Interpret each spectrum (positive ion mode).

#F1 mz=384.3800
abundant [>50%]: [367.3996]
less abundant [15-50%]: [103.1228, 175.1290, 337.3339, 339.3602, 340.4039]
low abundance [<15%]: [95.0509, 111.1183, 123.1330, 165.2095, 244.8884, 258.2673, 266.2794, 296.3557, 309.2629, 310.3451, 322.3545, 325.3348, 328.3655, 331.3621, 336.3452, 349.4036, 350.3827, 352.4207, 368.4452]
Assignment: Losses from the precursor: CH3NO to 339.3602. Low-mass fragments fit 103.1228 C5H15N2+. Elutes at 1779 s.

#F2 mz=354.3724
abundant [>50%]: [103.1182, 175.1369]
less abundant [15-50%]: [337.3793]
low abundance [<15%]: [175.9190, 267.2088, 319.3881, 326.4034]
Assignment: Best ion formula, uncertain: C23H48NO+. A better scan would help confirm this. Much of the strong signal is not assigned to this ion. Elutes at 1783 s.

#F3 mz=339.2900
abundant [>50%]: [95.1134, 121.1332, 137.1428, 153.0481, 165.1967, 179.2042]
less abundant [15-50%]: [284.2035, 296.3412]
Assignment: Best ion formula, uncertain: C21H39O3+. A better scan would help confirm this. Much of the strong signal is not assigned to this ion. Elutes at 1792 s.

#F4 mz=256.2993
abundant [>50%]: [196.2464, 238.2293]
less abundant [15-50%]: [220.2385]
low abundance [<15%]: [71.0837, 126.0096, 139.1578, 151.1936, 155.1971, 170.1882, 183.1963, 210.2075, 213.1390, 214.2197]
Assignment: Best ion formula, uncertain: C17H38N+. Much of the strong signal is not assigned to this ion. Elutes at 1780 s.

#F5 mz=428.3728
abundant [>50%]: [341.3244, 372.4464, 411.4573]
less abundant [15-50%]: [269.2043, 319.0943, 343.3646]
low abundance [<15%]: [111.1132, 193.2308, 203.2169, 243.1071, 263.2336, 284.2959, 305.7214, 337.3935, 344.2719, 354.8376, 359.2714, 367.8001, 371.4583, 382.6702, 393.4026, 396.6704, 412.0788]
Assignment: Best ion formula, uncertain: C25H50NO4+. Much of the strong signal is not assigned to this ion. Elutes at 1790 s.

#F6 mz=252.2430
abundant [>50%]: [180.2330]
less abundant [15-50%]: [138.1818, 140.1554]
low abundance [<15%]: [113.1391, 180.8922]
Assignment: The ion is C15H30N3+. A better scan would help confirm this. Much of the strong signal is not assigned to this ion. Elutes at 1783 s.

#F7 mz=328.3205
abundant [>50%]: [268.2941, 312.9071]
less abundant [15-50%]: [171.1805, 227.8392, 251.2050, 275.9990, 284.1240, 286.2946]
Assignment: Best ion formula, uncertain: C20H42NO2+. Much of the strong signal is not assigned to this ion. Elutes at 1765 s.

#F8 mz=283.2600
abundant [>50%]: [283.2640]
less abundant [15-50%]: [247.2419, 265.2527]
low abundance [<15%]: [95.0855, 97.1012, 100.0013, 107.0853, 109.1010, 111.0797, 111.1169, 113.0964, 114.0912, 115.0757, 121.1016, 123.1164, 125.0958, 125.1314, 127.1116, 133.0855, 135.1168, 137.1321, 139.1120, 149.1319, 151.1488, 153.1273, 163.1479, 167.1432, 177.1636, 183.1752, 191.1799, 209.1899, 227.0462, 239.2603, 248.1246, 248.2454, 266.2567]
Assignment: Unknown. Elutes at 1765 s.

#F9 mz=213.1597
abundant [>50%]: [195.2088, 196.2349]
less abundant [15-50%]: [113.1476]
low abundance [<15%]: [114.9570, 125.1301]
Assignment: The ion is C11H21N2O2+. A better scan would help confirm this. Much of the strong signal is not assigned to this ion. Elutes at 1791 s.

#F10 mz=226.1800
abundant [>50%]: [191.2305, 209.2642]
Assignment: Best ion formula, uncertain: C13H24NO2+. Much of the strong signal is not assigned to this ion. Elutes at 1766 s.

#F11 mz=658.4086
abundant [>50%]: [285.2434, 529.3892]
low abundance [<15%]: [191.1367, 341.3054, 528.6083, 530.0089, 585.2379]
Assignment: Best ion formula, uncertain: C41H56NO6+. A better scan would help confirm this. Elutes at 1778 s.

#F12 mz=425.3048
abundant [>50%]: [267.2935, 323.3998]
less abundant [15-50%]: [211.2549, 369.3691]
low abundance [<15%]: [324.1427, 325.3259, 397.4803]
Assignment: Best ion formula, uncertain: C28H41O3+. A better scan would help confirm this. Much of the strong signal is not assigned to this ion. Elutes at 1752 s.

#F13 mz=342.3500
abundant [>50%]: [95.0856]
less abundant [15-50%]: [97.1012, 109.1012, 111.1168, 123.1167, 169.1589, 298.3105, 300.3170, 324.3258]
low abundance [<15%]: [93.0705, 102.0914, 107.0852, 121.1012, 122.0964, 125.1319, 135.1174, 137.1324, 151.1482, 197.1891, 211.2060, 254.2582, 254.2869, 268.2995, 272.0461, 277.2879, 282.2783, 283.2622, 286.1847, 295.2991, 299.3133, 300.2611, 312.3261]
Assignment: Low-mass fragments fit 169.1589 C11H21O+, 111.1168 C8H15+, 109.1012 C8H13+, 97.1012 C7H13+, 95.0856 C7H11+. Elutes at 1755 s.

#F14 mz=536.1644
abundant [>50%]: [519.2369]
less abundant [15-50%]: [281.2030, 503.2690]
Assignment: Reads as siloxane background ion. A better scan would help confirm this. Elutes at 1751 s.

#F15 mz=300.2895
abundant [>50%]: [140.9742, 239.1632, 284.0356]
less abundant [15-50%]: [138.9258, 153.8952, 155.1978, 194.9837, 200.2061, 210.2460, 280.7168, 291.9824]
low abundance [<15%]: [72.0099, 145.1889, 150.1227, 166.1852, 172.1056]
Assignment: The ion is C18H38NO2+. Much of the strong signal is not assigned to this ion. Elutes at 1762 s.

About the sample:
Sample origin: Homo sapiens
MS platform: LTQ Orbitrap Velos
Study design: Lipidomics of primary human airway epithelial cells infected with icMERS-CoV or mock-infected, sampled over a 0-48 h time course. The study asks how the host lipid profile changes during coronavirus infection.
Treatment: icMERS-CoV infection
Time: 48 h
Method: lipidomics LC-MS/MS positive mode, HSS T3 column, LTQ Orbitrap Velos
Material: primary human airway epithelial cells
Data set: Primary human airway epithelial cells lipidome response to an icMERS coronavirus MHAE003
